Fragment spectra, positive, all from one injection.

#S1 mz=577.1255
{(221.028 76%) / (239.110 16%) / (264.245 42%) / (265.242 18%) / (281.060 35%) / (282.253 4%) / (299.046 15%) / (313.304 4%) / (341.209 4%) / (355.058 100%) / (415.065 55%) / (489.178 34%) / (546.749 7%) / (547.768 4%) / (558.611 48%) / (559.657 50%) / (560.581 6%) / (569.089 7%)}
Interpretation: Likely siloxane background ion. A better scan would help confirm this. tR 59.1 min.

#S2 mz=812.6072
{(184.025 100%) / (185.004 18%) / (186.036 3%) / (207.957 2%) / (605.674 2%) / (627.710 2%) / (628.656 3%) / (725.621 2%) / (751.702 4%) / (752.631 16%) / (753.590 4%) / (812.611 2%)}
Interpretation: Tentative composition C46H85NO8P+. The selected precursor is its M+2 isotope peak. tR 58.0 min.

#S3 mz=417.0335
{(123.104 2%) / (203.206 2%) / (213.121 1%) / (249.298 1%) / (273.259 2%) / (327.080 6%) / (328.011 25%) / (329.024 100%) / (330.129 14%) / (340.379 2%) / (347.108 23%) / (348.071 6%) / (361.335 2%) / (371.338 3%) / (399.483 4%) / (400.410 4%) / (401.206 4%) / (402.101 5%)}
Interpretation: Likely inorganic or metal-containing ion. A better scan would help confirm this. tR 56.0 min.

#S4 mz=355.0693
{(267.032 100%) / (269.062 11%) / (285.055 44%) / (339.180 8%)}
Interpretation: Likely siloxane background ion. A better scan would help confirm this. tR 59.1 min.

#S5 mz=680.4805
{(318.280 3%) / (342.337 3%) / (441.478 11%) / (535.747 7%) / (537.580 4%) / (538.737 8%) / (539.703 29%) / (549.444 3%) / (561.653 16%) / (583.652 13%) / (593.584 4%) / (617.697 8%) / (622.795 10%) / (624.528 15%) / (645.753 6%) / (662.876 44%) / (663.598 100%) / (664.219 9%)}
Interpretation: Tentative composition C42H67NO4P+. This ion alone may not settle the call. Some main peaks are unassigned, so the spectrum may be mixed. tR 59.2 min.

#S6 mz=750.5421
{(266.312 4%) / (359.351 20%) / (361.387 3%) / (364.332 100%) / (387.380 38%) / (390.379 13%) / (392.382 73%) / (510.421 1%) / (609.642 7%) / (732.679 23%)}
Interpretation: Ion formula C43H77NO7P+; adduct and structure open. A better scan would help confirm this. tR 57.6 min.

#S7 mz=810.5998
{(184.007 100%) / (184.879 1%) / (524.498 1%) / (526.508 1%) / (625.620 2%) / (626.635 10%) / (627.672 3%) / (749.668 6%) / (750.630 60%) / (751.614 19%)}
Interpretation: Ion formula C46H85NO8P+; adduct and structure open. A better scan would help confirm this. tR 58.2 min.

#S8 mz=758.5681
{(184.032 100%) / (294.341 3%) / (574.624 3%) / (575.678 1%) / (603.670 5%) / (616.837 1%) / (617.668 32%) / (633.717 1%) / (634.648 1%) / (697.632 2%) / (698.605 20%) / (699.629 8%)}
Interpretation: Ion formula C42H81NO8P+; adduct and structure open. A better scan would help confirm this. tR 58.4 min.

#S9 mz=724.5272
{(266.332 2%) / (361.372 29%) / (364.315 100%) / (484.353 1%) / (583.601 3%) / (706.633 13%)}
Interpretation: Ion formula C41H75NO7P+; adduct and structure open. A better scan would help confirm this. tR 56.1 min.

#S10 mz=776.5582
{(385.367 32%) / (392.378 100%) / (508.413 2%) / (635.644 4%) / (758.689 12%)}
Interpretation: Tentative composition C45H79NO7P+. Some main peaks are unassigned, so the spectrum may be mixed. tR 58.7 min.

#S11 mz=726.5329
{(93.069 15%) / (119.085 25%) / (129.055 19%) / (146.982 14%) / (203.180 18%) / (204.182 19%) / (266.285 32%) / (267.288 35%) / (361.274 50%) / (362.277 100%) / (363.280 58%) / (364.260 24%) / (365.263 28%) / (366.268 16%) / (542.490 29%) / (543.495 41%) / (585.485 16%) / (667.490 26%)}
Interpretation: Tentative composition C41H75NO7P+. The selected precursor is its M+2 isotope peak. tR 56.2 min.

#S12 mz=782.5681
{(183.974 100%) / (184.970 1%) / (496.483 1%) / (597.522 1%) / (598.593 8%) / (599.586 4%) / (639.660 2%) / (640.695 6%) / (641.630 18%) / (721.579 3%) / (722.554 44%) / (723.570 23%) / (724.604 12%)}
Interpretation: Tentative composition C44H81NO8P+. Some main peaks are unassigned, so the spectrum may be mixed. tR 56.5 min.

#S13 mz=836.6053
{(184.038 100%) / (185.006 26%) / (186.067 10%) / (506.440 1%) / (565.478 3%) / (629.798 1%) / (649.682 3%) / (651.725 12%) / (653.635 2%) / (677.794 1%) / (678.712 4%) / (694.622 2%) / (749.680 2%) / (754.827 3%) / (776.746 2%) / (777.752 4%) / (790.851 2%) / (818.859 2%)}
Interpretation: Tentative composition C48H85NO8P+. The selected precursor is its M+2 isotope peak. tR 56.6 min.

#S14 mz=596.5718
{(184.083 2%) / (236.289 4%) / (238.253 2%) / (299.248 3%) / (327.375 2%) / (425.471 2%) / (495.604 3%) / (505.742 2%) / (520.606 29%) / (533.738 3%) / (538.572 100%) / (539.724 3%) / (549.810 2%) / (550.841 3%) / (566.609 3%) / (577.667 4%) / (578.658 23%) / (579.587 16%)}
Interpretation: Likely inorganic or metal-containing ion. tR 56.4 min.

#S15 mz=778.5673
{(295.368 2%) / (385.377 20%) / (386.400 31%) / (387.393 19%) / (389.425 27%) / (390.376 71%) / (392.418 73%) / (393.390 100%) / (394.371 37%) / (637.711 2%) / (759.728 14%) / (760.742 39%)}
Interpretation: Tentative composition C45H79NO7P+. The selected precursor is its M+2 isotope peak. tR 58.6 min.

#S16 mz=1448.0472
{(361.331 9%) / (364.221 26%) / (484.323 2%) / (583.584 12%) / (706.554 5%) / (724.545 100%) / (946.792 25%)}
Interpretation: Tentative composition C82H149N2O14P2+. This ion alone may not settle the call. Some main peaks are unassigned, so the spectrum may be mixed. tR 56.4 min.

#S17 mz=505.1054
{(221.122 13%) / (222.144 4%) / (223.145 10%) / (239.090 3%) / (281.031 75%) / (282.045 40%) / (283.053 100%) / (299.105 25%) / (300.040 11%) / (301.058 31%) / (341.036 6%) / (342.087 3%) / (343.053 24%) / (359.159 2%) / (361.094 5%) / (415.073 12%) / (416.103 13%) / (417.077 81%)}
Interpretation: Likely siloxane background ion. A better scan would help confirm this. tR 56.0 min.

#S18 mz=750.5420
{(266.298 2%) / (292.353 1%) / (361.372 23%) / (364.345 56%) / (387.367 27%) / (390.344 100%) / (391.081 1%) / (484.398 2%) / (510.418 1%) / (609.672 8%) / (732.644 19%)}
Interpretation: Ion formula C43H77NO7P+; adduct and structure open. A better scan would help confirm this. tR 56.6 min.

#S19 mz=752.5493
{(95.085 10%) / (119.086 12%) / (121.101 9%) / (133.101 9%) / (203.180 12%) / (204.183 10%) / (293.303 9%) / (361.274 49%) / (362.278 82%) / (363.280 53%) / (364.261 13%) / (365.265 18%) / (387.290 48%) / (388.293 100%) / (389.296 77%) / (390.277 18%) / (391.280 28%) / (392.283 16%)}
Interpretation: Ion formula C43H77NO7P+; adduct and structure open. The selected precursor is its M+2 isotope peak. tR 56.5 min.

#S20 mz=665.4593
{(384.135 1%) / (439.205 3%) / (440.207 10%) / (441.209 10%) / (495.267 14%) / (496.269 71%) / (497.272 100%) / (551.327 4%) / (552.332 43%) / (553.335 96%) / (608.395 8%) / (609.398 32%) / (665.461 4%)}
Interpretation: Losses from the precursor: C4H8 to 609.398. Tentative composition C42H64O4P+. The selected precursor is its M+2 isotope peak. tR 59.2 min.

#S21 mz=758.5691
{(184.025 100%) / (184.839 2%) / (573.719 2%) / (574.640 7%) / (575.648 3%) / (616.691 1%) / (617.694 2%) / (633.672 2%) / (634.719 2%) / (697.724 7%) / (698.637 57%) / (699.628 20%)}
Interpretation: Tentative composition C42H81NO8P+. A better scan would help confirm this. tR 57.3 min.

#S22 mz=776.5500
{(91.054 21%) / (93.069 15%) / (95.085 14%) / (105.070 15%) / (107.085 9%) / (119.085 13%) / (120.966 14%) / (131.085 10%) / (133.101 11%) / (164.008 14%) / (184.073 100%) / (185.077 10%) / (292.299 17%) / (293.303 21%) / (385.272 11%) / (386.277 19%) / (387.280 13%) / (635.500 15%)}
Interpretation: Small ions: 119.085 C9H11+, 105.070 C8H9+, 95.085 C7H11+, 93.069 C7H9+, 91.054 C7H7+. Often a marker: 91.054 (benzyl or tropylium); isomers are possible. tR 56.2 min.

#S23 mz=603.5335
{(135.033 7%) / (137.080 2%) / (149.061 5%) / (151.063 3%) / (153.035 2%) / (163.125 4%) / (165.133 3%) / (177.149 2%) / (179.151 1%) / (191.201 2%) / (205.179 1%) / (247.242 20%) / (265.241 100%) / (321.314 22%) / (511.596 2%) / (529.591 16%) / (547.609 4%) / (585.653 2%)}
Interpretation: Tentative composition C39H71O4+. tR 57.4 min.

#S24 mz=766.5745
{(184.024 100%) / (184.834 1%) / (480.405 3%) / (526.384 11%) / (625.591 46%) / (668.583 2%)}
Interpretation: Tentative composition C44H81NO7P+. This ion alone may not settle the call. tR 56.8 min.

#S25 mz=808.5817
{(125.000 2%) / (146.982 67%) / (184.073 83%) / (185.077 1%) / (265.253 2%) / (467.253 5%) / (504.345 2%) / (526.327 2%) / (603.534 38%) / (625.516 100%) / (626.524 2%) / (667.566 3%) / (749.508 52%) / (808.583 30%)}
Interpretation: Losses from the precursor: C3H9N to 749.508. Main product ions: 749.508 C41H75NaO8P+, 146.982 C2H5NaO4P+. Tentative composition C44H84NNaO8P+. Likely class: Glycerophospholipids. tR 58.5 min.

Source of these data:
Source: Homo sapiens
MS platform: LTQ Orbitrap Velos
Sample metadata: method: lipidomics LC-MS/MS, positive mode, HSS T3, LTQ Orbitrap Velos; treatment: icMERS-CoV infection; time: 24 h; material: primary lung fibroblasts
Study: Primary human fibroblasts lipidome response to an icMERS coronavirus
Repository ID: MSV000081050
